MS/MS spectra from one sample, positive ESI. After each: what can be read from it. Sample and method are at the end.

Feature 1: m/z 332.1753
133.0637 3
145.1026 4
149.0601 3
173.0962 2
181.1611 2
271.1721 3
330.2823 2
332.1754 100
The ion is C18H28ClNNaO+. This ion alone may not settle the call. Retention time: 381 s.

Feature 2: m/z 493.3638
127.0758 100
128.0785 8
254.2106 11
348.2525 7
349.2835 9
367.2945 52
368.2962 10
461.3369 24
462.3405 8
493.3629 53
C28H49N2O5+; most likely C28H48N2O5 as [M+H]+. No structure assigned. Class: Carboxylic acids and derivatives. Retention time: 383 s.
Annotated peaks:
  127.0758 C7H11O2+
  254.2106 C15H28NO2+
  348.2525 C21H34NO3+
  349.2835 C21H37N2O2+
  367.2945 C21H39N2O3+
  461.3369 C27H45N2O4+
  493.3629 C28H49N2O5+ (precursor)

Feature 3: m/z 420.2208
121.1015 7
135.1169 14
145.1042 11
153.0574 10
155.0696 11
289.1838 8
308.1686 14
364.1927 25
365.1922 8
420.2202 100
Low-mass fragments fit 135.1169 C10H15+, 121.1015 C9H13+. No formula scored well. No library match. Retention time: 385 s.

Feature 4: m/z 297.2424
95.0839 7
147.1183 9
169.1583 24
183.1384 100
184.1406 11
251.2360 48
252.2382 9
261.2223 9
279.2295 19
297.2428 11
C18H33O3+; most likely C18H32O3 as [M+H]+. No structure assigned. Retention time: 386 s.
Annotated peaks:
  169.1583 C11H21O+
  183.1384 C11H19O2+
  251.2360 C17H31O+
  261.2223 C18H29O+
  297.2428 C18H33O3+ (precursor)

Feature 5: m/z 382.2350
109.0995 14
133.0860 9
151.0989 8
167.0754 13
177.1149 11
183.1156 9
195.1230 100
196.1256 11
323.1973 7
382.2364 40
Ion formula probably C22H33NNaO3+. A better scan would help confirm this. Retention time: 388 s.
Annotated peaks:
  183.1156 C14H15+
  323.1973 C20H28NaO2+
  382.2364 C22H33NNaO3+ (precursor)

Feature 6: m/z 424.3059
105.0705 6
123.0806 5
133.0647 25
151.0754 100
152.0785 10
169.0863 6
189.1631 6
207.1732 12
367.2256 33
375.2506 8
Ion formula probably C24H42NO5+. Retention time: 390 s.
Annotated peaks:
  105.0705 C8H9+
  123.0806 C8H11O+
  133.0647 C9H9O+
  151.0754 C9H11O2+
  169.0863 C9H13O3+
  189.1631 C14H21+
  207.1732 C14H23O+
  375.2506 C23H35O4+

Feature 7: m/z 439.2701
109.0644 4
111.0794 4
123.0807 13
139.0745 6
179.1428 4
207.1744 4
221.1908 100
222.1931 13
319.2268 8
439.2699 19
Ion formula probably C24H39O7+. Retention time: 392 s.
Annotated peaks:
  123.0807 C8H11O+
  139.0745 C8H11O2+
  221.1908 C15H25O+
  319.2268 C20H31O3+
  439.2699 C24H39O7+ (precursor)

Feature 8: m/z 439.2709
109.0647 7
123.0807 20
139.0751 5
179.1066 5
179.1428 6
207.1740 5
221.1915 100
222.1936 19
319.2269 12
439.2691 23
Ion formula probably C24H39O7+. Retention time: 394 s.

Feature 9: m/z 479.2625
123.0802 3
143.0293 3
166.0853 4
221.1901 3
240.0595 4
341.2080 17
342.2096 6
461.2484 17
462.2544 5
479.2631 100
C24H40NaO8+; most likely C24H40O8 as [M+Na]+. No structure assigned. Retention time: 394 s.
Annotated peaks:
  123.0802 C8H11O+
  221.1901 C15H25O+
  341.2080 C20H30NaO3+
  461.2484 C24H38NaO7+
  479.2631 C24H40NaO8+ (precursor)

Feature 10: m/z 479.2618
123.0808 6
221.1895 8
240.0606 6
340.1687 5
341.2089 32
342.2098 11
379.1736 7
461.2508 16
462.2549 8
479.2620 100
C24H40NaO8+; most likely C24H40O8 as [M+Na]+. No structure assigned. A better scan would help confirm this. Retention time: 395 s.
Annotated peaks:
  123.0808 C8H11O+
  221.1895 C15H25O+
  379.1736 C18H28NaO7+
  461.2508 C24H38NaO7+
  479.2620 C24H40NaO8+ (precursor)

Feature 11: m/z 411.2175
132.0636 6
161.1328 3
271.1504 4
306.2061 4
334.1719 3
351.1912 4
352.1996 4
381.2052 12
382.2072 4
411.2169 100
Neutral losses: CH2O to 381.2052. Low-mass fragments fit 161.1328 C12H17+. No formula scored well. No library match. Retention time: 395 s.

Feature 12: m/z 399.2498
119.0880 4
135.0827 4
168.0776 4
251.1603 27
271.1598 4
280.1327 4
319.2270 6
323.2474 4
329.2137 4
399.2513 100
A weak lead: MG 20:5, C23H36O4, [M+Na]+. This ion alone may not settle the call. Retention time: 395 s.
Annotated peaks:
  168.0776 C9H12O3+•
  251.1603 C13H24NaO3+
  319.2270 C20H31O3+
  399.2513 C23H36NaO4+ (precursor)

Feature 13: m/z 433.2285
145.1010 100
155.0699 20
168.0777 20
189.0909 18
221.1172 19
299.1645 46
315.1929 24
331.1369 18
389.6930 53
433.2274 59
Low-mass fragments fit 145.1010 C11H13+. No formula scored well. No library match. Retention time: 403 s.

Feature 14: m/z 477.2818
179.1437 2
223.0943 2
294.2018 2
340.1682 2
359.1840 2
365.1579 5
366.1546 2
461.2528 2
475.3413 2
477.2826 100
Ion formula probably C25H42NaO7+. A better scan would help confirm this. Retention time: 405 s.
Annotated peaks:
  179.1437 C12H19O+
  223.0943 C10H16NaO4+
  359.1840 C19H28NaO5+
  365.1579 C17H26NaO7+
  461.2528 C24H38NaO7+
  477.2826 C25H42NaO7+ (precursor)

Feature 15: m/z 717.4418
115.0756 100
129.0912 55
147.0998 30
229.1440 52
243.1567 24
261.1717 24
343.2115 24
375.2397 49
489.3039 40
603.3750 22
C37H65O13+; most likely C37H64O13 as [M+H]+. No structure assigned. Retention time: 409 s.
Annotated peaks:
  115.0756 C6H11O2+
  129.0912 C7H13O2+
  229.1440 C12H21O4+
  343.2115 C18H31O6+
  375.2397 C19H35O7+
  489.3039 C25H45O9+
  603.3750 C31H55O11+
Structure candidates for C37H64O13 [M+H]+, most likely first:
  0.08 COC(=O)CCCCCOC(=O)CCCCCOC(=O)CCCCCOC(=O)CCCCCOC(=O)CCCCCOC(=O)CCCCCO (in silico)
  0.08 CCC(C)C(=O)OCCOC(=O)CCCCCOC(=O)CCCCCOC(=O)CCCCCOC(=O)CCCCCOC(=O)CCCCCO
  0.84 not listed

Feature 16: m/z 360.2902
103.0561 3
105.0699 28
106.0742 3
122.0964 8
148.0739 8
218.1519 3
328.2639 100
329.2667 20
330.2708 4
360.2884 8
[M+H]+ of C23H37NO2; a weak lead is Hermitamide A, CCCCCCCC(CC=CCCC(=O)NCCc1ccccc1)OC or something close to it. Class: Fatty Acyls. Retention time: 411 s.
Annotated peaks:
  105.0699 C8H9+
  122.0964 C8H12N+
  328.2639 C22H34NO+
  360.2884 C23H38NO2+ (precursor)
Structure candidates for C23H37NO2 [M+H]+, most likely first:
  0.68 Hermitamide A, CCCCCCCC(CC=CCCC(=O)NCCc1ccccc1)OC
  0.32 not listed

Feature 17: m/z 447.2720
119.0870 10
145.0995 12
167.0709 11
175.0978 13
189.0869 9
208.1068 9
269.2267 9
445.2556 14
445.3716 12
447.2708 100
Ion formula probably C24H40NaO6+. A better scan would help confirm this. Retention time: 413 s.

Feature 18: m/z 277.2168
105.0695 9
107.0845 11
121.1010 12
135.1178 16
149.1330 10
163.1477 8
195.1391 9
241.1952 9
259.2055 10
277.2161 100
The ion is C18H29O2+. A better scan would help confirm this. Retention time: 413 s.
Annotated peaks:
  105.0695 C8H9+
  107.0845 C8H11+
  121.1010 C9H13+
  135.1178 C10H15+
  149.1330 C11H17+
  163.1477 C12H19+
  195.1391 C12H19O2+
  241.1952 C18H25+
  259.2055 C18H27O+
  277.2161 C18H29O2+ (precursor)

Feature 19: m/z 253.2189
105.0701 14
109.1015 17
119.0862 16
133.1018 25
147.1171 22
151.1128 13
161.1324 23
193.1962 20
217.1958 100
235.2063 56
Neutral losses: C2H4O2 to 193.1962. No formula scored well. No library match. Retention time: 415 s.

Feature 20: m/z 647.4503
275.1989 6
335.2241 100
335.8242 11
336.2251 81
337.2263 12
The ion is C36H64NaO8+. This ion alone may not settle the call. Retention time: 415 s.

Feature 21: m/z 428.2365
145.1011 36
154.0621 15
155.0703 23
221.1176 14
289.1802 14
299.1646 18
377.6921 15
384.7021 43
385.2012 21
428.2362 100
Low-mass fragments fit 145.1011 C11H13+. No formula scored well. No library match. Retention time: 417 s.

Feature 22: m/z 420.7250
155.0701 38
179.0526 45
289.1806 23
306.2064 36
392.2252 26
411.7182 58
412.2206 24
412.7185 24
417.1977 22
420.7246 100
No formula scored well. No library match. Retention time: 420 s.

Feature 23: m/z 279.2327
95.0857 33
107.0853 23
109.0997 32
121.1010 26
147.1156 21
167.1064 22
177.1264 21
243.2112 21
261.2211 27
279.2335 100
A weak lead: FA 18:3, C18H30O2, [M+H]+. Retention time: 423 s.
Annotated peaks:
  95.0857 C7H11+
  107.0853 C8H11+
  121.1010 C9H13+
  167.1064 C10H15O2+
  177.1264 C12H17O+
  243.2112 C18H27+
  261.2211 C18H29O+
  279.2335 C18H31O2+ (precursor)

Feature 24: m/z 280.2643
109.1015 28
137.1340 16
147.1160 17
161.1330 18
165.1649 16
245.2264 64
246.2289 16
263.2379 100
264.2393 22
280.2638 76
A weak lead: FA 18:2 amide, C18H33NO, [M+H]+. Retention time: 427 s.
Annotated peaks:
  109.1015 C8H13+
  147.1160 C11H15+
  245.2264 C18H29+
  263.2379 C18H31O+
  280.2638 C18H34NO+ (precursor)

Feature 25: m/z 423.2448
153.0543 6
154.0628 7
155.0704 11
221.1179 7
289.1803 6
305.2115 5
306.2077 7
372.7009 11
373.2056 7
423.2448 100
No formula scored well. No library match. Retention time: 429 s.

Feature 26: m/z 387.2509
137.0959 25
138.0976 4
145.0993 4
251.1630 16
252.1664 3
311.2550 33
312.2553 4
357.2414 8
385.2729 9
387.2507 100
Neutral losses: CH2O to 357.2414. Tentative formulas, best first: C22H36NaO4+ 0.30. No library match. Retention time: 429 s.

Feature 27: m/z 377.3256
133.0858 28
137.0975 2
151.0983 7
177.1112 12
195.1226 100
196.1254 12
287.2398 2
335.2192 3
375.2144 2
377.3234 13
[M+H]+ of C21H44O5; a weak lead is 2-[2-[2-(2-tridecoxyethoxy)ethoxy]ethoxy]ethanol, CCCCCCCCCCCCCOCCOCCOCCOCCO or something close to it. Class: Organooxygen compounds. Retention time: 432 s.
Annotated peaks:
  195.1226 C8H19O5+
  377.3234 C21H45O5+ (precursor)
Structure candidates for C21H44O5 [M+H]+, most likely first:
  0.56 2-[2-[2-(2-tridecoxyethoxy)ethoxy]ethoxy]ethanol, CCCCCCCCCCCCCOCCOCCOCCOCCO
  0.44 not listed

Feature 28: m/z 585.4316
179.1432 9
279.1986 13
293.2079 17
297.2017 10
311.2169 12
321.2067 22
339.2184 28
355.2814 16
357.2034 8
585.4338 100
No formula scored well. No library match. Retention time: 434 s.

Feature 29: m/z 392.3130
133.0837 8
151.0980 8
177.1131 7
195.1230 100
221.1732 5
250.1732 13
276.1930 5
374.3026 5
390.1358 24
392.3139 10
Tentative formulas, best first: C19H42N3O5+ 0.12. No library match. Retention time: 436 s.

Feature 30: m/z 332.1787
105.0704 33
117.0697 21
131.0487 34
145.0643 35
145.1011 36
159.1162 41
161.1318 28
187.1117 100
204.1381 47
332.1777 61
Low-mass fragments fit 161.1318 C12H17+, 159.1162 C12H15+, 145.1011 C11H13+, 117.0697 C9H9+, 105.0704 C8H9+. Tentative formulas, best first: C18H26N3OS+ 0.43. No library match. Retention time: 437 s.

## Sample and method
Source: Cyanobacteria
Acquired on: maXis
Study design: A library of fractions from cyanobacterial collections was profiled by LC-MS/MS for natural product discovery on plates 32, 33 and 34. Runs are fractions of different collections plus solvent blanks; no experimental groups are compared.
Title: Cyanobacteria Plate 32 33 34
